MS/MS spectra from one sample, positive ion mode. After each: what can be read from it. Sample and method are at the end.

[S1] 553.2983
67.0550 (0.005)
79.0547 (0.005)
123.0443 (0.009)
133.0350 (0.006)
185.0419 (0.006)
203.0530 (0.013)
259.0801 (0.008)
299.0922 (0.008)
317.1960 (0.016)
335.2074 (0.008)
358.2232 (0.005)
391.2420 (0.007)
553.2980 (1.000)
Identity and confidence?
Ion formula probably C27H46NaO10+. Collision energy 27.5.
Fragment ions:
- 553.2980 precursor
- 335.2074 C16H31O7+
- 317.1960 C16H29O6+
- 299.0922 C17H15O5+
- 259.0801 C9H16NaO7+
- 203.0530 C6H12NaO6+
- 185.0419 C6H10NaO5+
- 123.0443 C7H7O2+
- 79.0547 C6H7+
- 67.0550 C5H7+

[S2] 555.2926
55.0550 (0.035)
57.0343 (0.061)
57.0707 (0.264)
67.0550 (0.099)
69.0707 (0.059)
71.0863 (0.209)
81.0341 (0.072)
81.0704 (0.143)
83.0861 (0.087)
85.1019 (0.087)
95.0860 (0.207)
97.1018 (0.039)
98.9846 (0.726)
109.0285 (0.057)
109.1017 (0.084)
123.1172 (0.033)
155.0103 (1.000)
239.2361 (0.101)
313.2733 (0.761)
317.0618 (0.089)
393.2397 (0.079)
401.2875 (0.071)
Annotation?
Likely the lipid LPI 16:0 (C25H49O12P, [M+H-H2O]+). Collision energy 27.5.
Fragment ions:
- 393.2397 C19H38O6P+
- 313.2733 C19H37O3+
- 155.0103 C3H8O5P+
- 109.1017 C8H13+
- 109.0285 C6H5O2+
- 98.9846 H4O4P+
- 95.0860 C7H11+
- 85.1019 C6H13+
- 83.0861 C6H11+
- 81.0704 C6H9+
- 81.0341 C5H5O+
- 71.0863 C5H11+
- 69.0707 C5H9+
- 67.0550 C5H7+
- 57.0707 C4H9+
- 57.0343 C3H5O+

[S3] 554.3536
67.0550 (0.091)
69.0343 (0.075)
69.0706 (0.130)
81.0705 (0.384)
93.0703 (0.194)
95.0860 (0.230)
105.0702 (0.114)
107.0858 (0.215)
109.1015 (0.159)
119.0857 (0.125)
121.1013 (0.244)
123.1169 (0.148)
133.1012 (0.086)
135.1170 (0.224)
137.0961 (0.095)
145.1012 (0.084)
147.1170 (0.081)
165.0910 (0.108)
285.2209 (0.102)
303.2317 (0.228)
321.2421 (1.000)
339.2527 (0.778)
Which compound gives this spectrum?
Ion formula probably C26H52NO11+. Collision energy 27.5.
Fragment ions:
- 303.2317 C20H31O2+
- 285.2209 C20H29O+
- 165.0910 C10H13O2+
- 147.1170 C11H15+
- 145.1012 C11H13+
- 137.0961 C9H13O+
- 135.1170 C10H15+
- 133.1012 C10H13+
- 123.1169 C9H15+
- 121.1013 C9H13+
- 119.0857 C9H11+
- 109.1015 C8H13+
- 107.0858 C8H11+
- 105.0702 C8H9+
- 95.0860 C7H11+
- 93.0703 C7H9+
- 81.0705 C6H9+
- 69.0706 C5H9+
- 69.0343 C4H5O+
- 67.0550 C5H7+

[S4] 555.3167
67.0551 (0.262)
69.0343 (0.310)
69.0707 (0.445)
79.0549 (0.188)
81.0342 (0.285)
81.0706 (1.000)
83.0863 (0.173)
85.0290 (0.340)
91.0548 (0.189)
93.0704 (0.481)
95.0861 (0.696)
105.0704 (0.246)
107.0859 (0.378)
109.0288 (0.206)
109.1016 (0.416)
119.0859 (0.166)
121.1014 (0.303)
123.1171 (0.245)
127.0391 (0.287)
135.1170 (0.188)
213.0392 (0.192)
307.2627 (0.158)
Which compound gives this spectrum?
Likely formula C29H46O10 ([M+H]+, ion C29H47O10+). Class: Prenol lipids. Collision energy 27.5.
Fragment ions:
- 307.2627 C20H35O2+
- 213.0392 C9H9O6+
- 135.1170 C10H15+
- 127.0391 C6H7O3+
- 123.1171 C9H15+
- 121.1014 C9H13+
- 119.0859 C9H11+
- 109.1016 C8H13+
- 109.0288 C6H5O2+
- 107.0859 C8H11+
- 105.0704 C8H9+
- 95.0861 C7H11+
- 93.0704 C7H9+
- 91.0548 C7H7+
- 85.0290 C4H5O2+
- 83.0863 C6H11+
- 81.0706 C6H9+
- 81.0342 C5H5O+
- 79.0549 C6H7+
- 69.0707 C5H9+
- 69.0343 C4H5O+
- 67.0551 C5H7+

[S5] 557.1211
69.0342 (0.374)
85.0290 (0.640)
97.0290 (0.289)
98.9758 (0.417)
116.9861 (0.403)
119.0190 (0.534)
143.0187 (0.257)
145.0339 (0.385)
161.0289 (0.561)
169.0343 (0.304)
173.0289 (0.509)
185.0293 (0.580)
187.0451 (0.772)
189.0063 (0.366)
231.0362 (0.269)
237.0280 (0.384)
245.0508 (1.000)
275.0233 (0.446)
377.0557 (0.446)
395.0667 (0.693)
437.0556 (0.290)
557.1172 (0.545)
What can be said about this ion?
By mass alone: 97.0290 C5H5O2+, 85.0290 C4H5O2+. Collision energy 27.5.

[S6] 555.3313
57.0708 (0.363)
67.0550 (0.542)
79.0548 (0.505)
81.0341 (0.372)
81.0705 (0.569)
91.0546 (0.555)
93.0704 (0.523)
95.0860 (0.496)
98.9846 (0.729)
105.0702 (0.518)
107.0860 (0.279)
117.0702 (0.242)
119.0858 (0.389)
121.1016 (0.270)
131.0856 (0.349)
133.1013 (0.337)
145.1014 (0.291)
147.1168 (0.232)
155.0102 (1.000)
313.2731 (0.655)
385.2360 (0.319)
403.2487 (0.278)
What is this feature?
By mass alone: 147.1168 C11H15+, 145.1014 C11H13+, 133.1013 C10H13+, 131.0856 C10H11+, 121.1016 C9H13+, 119.0858 C9H11+, 117.0702 C9H9+, 107.0860 C8H11+, 105.0702 C8H9+, 95.0860 C7H11+, 93.0704 C7H9+, 91.0546 C7H7+, 81.0705 C6H9+, 81.0341 C5H5O+, 79.0548 C6H7+. Collision energy 27.5.

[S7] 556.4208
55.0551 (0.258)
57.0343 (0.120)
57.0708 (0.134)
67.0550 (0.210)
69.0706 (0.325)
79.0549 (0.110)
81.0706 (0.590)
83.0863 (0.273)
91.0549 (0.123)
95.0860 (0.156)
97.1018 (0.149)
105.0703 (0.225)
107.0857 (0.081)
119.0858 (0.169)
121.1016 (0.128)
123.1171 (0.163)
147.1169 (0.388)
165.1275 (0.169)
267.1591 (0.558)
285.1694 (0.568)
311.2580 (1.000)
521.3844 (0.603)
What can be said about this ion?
Ion formula probably C31H58NO7+. Collision energy 27.5.
Fragment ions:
- 521.3844 C31H53O6+ loss of H2O + NH3
- 311.2580 C19H35O3+
- 285.1694 C15H25O5+
- 267.1591 C15H23O4+
- 165.1275 C11H17O+
- 147.1169 C11H15+
- 123.1171 C9H15+
- 121.1016 C9H13+
- 119.0858 C9H11+
- 107.0857 C8H11+
- 105.0703 C8H9+
- 97.1018 C7H13+
- 95.0860 C7H11+
- 91.0549 C7H7+
- 83.0863 C6H11+
- 81.0706 C6H9+
- 79.0549 C6H7+
- 69.0706 C5H9+
- 67.0550 C5H7+
- 57.0708 C4H9+
- 57.0343 C3H5O+
- 55.0551 C4H7+

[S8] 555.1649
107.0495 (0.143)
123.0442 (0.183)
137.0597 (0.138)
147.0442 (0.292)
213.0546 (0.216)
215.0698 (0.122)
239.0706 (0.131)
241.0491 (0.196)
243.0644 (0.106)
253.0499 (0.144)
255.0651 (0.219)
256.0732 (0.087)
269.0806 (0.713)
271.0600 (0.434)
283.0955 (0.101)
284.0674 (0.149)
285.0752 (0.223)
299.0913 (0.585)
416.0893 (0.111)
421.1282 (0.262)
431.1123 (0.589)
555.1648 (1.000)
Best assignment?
Ion formula probably C32H27O9+. Collision energy 27.5.
Fragment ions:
- 555.1648 precursor
- 431.1123 C25H19O7+
- 421.1282 C24H21O7+
- 416.0893 C24H16O7+•
- 299.0913 C17H15O5+
- 285.0752 C16H13O5+
- 284.0674 C16H12O5+•
- 271.0600 C15H11O5+
- 269.0806 C16H13O4+
- 256.0732 C15H12O4+•
- 255.0651 C15H11O4+
- 253.0499 C15H9O4+
- 241.0491 C14H9O4+
- 239.0706 C15H11O3+
- 215.0698 C13H11O3+
- 213.0546 C13H9O3+
- 147.0442 C9H7O2+
- 137.0597 C8H9O2+
- 123.0442 C7H7O2+
- 107.0495 C7H7O+

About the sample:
Species named by the depositors: Lespedeza thunbergii subsp. Formosa
Instrument: Q Exactive
Title: Reference metabolome of Lespedeza thunbergii subsp. Formosa, several tissues, redundant spectra removed
